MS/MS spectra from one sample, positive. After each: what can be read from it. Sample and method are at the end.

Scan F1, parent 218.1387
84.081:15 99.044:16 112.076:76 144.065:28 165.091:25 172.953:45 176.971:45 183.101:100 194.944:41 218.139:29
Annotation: Mass differences fit H2O + NH3 to 183.101. Best ion formula, uncertain: C10H20NO4+. It comes off at 1.2 min.

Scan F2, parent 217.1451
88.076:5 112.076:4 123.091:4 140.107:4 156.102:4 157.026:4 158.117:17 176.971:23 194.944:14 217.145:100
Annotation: Formula: undetermined. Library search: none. It comes off at 1.4 min.

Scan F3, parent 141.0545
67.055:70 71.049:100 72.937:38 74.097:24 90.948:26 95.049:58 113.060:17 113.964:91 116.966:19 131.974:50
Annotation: Mass differences fit CO to 113.060, CH2O2 to 95.049, C2H2O3 to 67.055. The ion is C7H9O3+. It comes off at 1.6 min.

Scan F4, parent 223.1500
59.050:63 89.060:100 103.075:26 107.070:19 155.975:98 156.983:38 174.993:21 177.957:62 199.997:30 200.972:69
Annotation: Formula: undetermined. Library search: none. It comes off at 1.6 min.

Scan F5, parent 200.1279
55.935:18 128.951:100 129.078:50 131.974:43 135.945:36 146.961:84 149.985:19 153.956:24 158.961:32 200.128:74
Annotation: Best ion formula, uncertain: C10H18NO3+. This scan alone may not settle the call. Much of the strong signal is not assigned to this ion. It comes off at 1.6 min.

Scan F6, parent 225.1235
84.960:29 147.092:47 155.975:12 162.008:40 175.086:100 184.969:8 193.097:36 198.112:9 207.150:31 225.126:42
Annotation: Mass differences fit CH4O to 193.097. The ion is C11H17N2O3+. This scan alone may not settle the call. It comes off at 2.4 min.

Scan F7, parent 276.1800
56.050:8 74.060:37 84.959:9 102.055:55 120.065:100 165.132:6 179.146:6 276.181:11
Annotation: C13H26NO5+; most likely C13H25NO5 as [M+H]+. No structure assigned. It comes off at 2.7 min.

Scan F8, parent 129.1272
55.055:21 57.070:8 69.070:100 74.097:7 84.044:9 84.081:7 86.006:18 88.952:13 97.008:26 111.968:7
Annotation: C8H17O+; most likely C8H16O as [M+H]+. No structure assigned. It comes off at 2.8 min.
Candidates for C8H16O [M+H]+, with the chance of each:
- 3,4-Dimethylcyclohexanol, CC1CCC(O)CC1C 11%
- 2,4-dimethyl-Cyclohexanol, CC1CCC(O)C(C)C1 8%
- 3,5-dimethylcyclohexanol, CC1CC(C)CC(O)C1 6%
- something else 75%

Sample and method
Organism: Homo sapiens
Mass spectrometer: Q Exactive
Study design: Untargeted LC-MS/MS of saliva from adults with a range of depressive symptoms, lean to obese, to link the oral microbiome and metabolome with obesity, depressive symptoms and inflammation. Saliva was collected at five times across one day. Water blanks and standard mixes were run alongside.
Sample: time: 12:00 h; material: saliva; extract: 80% methanol
Project: SEED - Saliva Dataset
